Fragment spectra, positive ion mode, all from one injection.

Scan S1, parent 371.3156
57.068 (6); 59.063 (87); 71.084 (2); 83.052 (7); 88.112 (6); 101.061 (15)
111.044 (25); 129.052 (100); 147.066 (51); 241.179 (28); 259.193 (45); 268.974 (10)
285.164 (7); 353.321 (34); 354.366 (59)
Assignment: Fragments with one fitting formula: 111.044 C6H7O2+, 101.061 C5H9O2+, 88.112 C5H14N+. RT 5.1 min.

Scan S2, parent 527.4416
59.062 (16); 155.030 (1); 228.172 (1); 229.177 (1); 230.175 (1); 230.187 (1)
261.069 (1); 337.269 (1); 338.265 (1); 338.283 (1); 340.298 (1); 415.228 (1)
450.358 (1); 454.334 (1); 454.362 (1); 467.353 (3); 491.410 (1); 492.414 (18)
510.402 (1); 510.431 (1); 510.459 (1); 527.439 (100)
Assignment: The ion is C30H59N2O5+. Another ion of the same compound would help confirm this. RT 5.8 min.

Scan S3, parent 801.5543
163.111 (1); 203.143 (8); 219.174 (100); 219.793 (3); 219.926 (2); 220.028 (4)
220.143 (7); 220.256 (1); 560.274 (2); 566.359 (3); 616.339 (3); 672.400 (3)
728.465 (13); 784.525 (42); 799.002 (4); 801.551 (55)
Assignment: [M+NH4]+ of C48H69N3O6; best candidate, uncertain: Irganox 3114, CC(C)(C)c1cc(Cn2c(=O)n(Cc3cc(C(C)(C)C)c(O)c(C(C)(C)C)c3)c(=O)n(Cc3cc(C(C)(C)C)c(O)c(C(C)(C)C)c3)c2=O)cc(C(C)(C)C)c1O. Class: Benzene and substituted derivatives. RT 5.6 min.
Chance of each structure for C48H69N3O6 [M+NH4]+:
  Irganox 3114, CC(C)(C)c1cc(Cn2c(=O)n(Cc3cc(C(C)(C)C)c(O)c(C(C)(C)C)c3)c(=O)n(Cc3cc(C(C)(C)C)c(O)c(C(C)(C)C)c3)c2=O)cc(C(C)(C)C)c1O: 66%
  something else: 34%
Peak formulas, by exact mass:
  801.551 = C48H73N4O6+ precursor
  784.525 = C48H70N3O6+ loss of NH3
  728.465 = C44H62N3O6+ loss of C4H11N
  220.143 = C12H18N3O+
  219.174 = C15H23O+
  203.143 = C14H19O+

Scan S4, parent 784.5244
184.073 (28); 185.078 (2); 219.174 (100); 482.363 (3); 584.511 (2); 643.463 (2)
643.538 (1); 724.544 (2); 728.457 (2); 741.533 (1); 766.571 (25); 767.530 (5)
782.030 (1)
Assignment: C48H70N3O6+; most likely C48H69N3O6 as [M+H]+. No structure assigned. Class: Benzene and substituted derivatives. RT 5.7 min.
Chance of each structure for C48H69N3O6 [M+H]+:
  Irganox 3114, CC(C)(C)c1cc(Cn2c(=O)n(Cc3cc(C(C)(C)C)c(O)c(C(C)(C)C)c3)c(=O)n(Cc3cc(C(C)(C)C)c(O)c(C(C)(C)C)c3)c2=O)cc(C(C)(C)C)c1O: 30%
  something else: 70%
Peak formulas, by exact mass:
  219.174 = C15H23O+
  184.073 = C9H12O4+•

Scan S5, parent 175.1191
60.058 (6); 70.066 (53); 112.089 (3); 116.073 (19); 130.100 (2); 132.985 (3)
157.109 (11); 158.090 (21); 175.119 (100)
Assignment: The ion is C6H15N4O2+. This scan alone may not settle the call. RT 5.2 min.

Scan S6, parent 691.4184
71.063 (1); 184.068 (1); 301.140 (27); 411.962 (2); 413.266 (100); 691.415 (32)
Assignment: Ion formula probably C40H60NaO8+. RT 5.2 min.
Peak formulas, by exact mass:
  691.415 = C40H60NaO8+ precursor
  301.140 = C16H22NaO4+

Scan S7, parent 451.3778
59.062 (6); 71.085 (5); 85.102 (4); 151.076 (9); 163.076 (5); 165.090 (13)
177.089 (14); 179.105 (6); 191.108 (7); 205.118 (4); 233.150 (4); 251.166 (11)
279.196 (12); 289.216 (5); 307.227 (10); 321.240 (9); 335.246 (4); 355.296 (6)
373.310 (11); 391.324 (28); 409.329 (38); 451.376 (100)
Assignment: Precursor loses C3H6 to 409.329. Fragments with one fitting formula: 71.085 C5H11+. RT 5.6 min.

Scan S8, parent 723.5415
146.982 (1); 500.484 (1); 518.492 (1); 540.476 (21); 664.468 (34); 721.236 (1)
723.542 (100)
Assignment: A weak lead: SM 34:2;O2, C39H77N2O6P, [M+Na]+. RT 5.4 min.
Peak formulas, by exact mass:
  723.542 = C39H77N2NaO6P+ precursor
  664.468 = C36H68NNaO6P+ loss of C3H9N

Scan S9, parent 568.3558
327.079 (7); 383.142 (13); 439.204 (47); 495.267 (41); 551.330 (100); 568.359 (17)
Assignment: C34H51NO4P+; most likely C34H47O4P as [M+NH4]+. No structure assigned. RT 5.7 min.
Chance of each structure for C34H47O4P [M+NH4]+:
  bis(2,4-ditert-butylphenyl) phenyl phosphate, CC(C)(C)c1ccc(OP(=O)(Oc2ccccc2)Oc2ccc(C(C)(C)C)cc2C(C)(C)C)c(C(C)(C)C)c1: 22%
  CC(C)(C)c1ccc(OP(=O)(Oc2ccc(C(C)(C)C)cc2)Oc2ccc(C(C)(C)C)cc2C(C)(C)C)cc1 (in silico): 12%
  something else: 66%
Peak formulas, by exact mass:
  568.359 = C34H51NO4P+ precursor
  551.330 = C34H48O4P+ loss of NH3
  495.267 = C30H40O4P+ loss of C4H11N
  439.204 = C26H32O4P+ loss of C8H19N
  383.142 = C22H24O4P+ loss of C12H27N
  327.079 = C18H16O4P+

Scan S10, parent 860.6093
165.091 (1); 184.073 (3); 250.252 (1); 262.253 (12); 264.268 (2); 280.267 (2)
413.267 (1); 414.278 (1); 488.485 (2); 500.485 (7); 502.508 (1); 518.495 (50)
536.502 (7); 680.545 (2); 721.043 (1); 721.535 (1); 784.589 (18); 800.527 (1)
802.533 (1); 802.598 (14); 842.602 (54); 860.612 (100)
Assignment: A weak lead: Hex2Cer 34:2;O2, C46H85NO13, [M+H]+. RT 5.4 min.
Peak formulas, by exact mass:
  860.612 = C46H86NO13+ precursor
  842.602 = C46H84NO12+ loss of H2O
  802.598 = C44H84NO11+ loss of C2H2O2
  680.545 = C40H74NO7+ loss of C6H12O6
  536.502 = C34H66NO3+
  518.495 = C34H64NO2+
  500.485 = C34H62NO+
  262.253 = C18H32N+

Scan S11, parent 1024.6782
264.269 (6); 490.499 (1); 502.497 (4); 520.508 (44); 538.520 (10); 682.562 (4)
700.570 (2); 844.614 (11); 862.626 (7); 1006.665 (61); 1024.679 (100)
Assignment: Tentatively iGb3Cer d18:1/16:0, CCCCCCCCCCCCCC=CC(O)C(COC1OC(CO)C(OC2OC(CO)C(O)C(OC3OC(CO)C(O)C(O)C3O)C2O)C(O)C1O)NC(=O)CCCCCCCCCCCCCCC or a related isomer (C52H97NO18, [M+H]+). Class: Sphingolipids. RT 5.7 min.
Chance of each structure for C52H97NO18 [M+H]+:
  CCCCCCCCCCCCCC=CC(O)C(COC1OC(CO)C(OC2OC(CO)C(OC3OC(CO)C(O)C(O)C3O)C(O)C2O)C(O)C1O)NC(=O)CCCCCCCCCCCCCCC: 27%
  iGb3Cer d18:1/16:0, CCCCCCCCCCCCCC=CC(O)C(COC1OC(CO)C(OC2OC(CO)C(O)C(OC3OC(CO)C(O)C(O)C3O)C2O)C(O)C1O)NC(=O)CCCCCCCCCCCCCCC: 7%
  CCCCCCCCCCCCCC=CC(O)C(COC1OC(COC2OC(COC3OC(CO)C(O)C(O)C3O)C(O)C(O)C2O)C(O)C(O)C1O)NC(=O)CCCCCCCCCCCCCCC: 4%
  something else: 62%
Peak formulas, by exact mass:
  1024.679 = C52H98NO18+ precursor
  1006.665 = C52H96NO17+ loss of H2O
  862.626 = C46H88NO13+ loss of C6H10O5
  844.614 = C46H86NO12+ loss of C6H12O6
  682.562 = C40H76NO7+
  502.497 = C34H64NO+
  264.269 = C18H34N+

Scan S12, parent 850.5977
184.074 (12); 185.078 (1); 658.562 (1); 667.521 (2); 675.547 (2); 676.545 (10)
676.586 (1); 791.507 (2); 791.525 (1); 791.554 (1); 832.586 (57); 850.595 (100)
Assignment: Probably PC 40:6;O, C48H84NO9P, as [M+H]+. This scan alone may not settle the call. RT 5.3 min.
Peak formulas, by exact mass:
  850.595 = C48H85NO9P+ precursor
  832.586 = C48H83NO8P+ loss of H2O
  676.545 = C41H75NO4P+ loss of C7H10O5
  675.547 = C42H76O4P+ loss of C6H9NO5
  184.074 = C5H15NO4P+

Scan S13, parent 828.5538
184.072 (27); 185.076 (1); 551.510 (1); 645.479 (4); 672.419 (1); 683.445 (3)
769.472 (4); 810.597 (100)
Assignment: Ion formula probably C48H79NO8P+. RT 5.6 min.

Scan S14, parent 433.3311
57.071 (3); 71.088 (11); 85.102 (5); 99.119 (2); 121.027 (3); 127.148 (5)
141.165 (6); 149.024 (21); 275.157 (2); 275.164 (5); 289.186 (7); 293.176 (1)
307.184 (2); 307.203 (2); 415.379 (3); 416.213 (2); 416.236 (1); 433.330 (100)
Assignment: Ion formula probably C27H45O4+. This spectrum alone may not be enough to confirm it. RT 5.1 min.
Peak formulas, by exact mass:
  433.330 = C27H45O4+ precursor
  275.164 = C17H23O3+ loss of C10H22O
  149.024 = C8H5O3+
  141.165 = C10H21+
  127.148 = C9H19+
  85.102 = C6H13+

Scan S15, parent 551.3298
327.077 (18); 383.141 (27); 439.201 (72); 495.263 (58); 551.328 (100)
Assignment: [M+H]+ of C34H47O4P; best candidate, uncertain: bis(2,4-ditert-butylphenyl) phenyl phosphate, CC(C)(C)c1ccc(OP(=O)(Oc2ccccc2)Oc2ccc(C(C)(C)C)cc2C(C)(C)C)c(C(C)(C)C)c1. Class: Organic phosphoric acids and derivatives. RT 5.7 min.
Chance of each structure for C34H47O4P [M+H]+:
  bis(2,4-ditert-butylphenyl) phenyl phosphate, CC(C)(C)c1ccc(OP(=O)(Oc2ccccc2)Oc2ccc(C(C)(C)C)cc2C(C)(C)C)c(C(C)(C)C)c1: 55%
  something else: 45%
Peak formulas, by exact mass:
  551.328 = C34H48O4P+ precursor
  495.263 = C30H40O4P+ loss of C4H8
  439.201 = C26H32O4P+ loss of C8H16
  383.141 = C22H24O4P+ loss of C12H24
  327.077 = C18H16O4P+

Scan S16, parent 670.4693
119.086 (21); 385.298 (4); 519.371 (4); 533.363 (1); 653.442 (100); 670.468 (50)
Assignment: C40H64NO7+; most likely C40H60O7 as [M+NH4]+. No structure assigned. RT 5.4 min.
Chance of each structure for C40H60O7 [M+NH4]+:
  CCCCCCCCCCCCCCCCCC(=O)OCC(O)C1OC(c2ccc(C)cc2)OC2COC(c3ccc(C)cc3)OC21: 30%
  CCCCCCCCCCCCCCCCCC(=O)OCC(O)C1OC(c2ccc(C)c(C)c2)OC2COC(c3ccccc3)OC21 (in silico): 3%
  CCCCCCCCCCCCCCCC(=O)OCC(O)C1OC(c2ccc(CC)cc2)OC2COC(c3ccc(CC)cc3)OC21 (in silico): 3%
  something else: 64%
Peak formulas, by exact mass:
  670.468 = C40H64NO7+ precursor
  653.442 = C40H61O7+ loss of NH3
  119.086 = C9H11+

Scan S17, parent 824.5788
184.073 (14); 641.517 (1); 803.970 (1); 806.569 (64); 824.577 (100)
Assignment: A weak lead: PC 36:2;O, C44H84NO9P, [M+Na]+. Another ion of the same compound would help confirm this. RT 5.1 min.
Peak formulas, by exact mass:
  824.577 = C44H84NNaO9P+ precursor
  806.569 = C44H82NNaO8P+ loss of H2O

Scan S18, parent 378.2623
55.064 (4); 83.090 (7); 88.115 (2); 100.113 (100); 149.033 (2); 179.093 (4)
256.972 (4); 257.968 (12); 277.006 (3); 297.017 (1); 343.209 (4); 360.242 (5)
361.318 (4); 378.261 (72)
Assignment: Ion formula probably C22H36NO4+. This scan alone may not settle the call. RT 5.1 min.

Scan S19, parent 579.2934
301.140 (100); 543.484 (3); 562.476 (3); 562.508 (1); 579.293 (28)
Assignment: Ion formula probably C32H44NaO8+. RT 5.2 min.
Peak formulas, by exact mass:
  579.293 = C32H44NaO8+ precursor
  301.140 = C16H22NaO4+

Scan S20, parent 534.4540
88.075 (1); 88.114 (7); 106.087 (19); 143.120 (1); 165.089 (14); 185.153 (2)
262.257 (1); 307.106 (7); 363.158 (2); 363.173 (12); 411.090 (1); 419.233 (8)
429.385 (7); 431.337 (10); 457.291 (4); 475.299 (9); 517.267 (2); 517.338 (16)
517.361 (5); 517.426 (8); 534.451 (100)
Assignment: Precursor loses NH3 to 517.426. Fragments with one fitting formula: 88.075 C4H10NO+. RT 5.4 min.

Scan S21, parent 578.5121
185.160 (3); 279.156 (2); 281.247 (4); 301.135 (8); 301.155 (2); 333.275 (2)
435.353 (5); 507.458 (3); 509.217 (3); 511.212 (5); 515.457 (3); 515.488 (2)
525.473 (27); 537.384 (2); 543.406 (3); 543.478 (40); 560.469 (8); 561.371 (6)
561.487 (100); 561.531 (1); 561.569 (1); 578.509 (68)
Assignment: Ion formula probably C36H68NO4+. Class: Fatty Acyls. RT 5.1 min.
Peak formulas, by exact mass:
  578.509 = C36H68NO4+ precursor
  561.487 = C36H65O4+ loss of NH3
  543.478 = C36H63O3+ loss of H2O + NH3
  281.247 = C18H33O2+

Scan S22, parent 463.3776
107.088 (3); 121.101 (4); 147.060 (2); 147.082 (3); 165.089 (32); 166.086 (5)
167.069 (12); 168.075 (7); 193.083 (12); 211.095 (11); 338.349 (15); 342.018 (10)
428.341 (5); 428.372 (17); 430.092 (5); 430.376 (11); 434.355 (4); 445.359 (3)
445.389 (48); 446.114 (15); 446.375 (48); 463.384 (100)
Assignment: Precursor loses H2O + NH3 to 428.341. Fragments with one fitting formula: 121.101 C9H13+. RT 5.5 min.

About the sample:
Sample: material: pooled human plasma standard; run type: standard; method: QTOF positive mode
Data set: Metabolomics Workbench ST000722 - GNPS - Metabolomics of Diapause in Aedes albopictus
Keywords: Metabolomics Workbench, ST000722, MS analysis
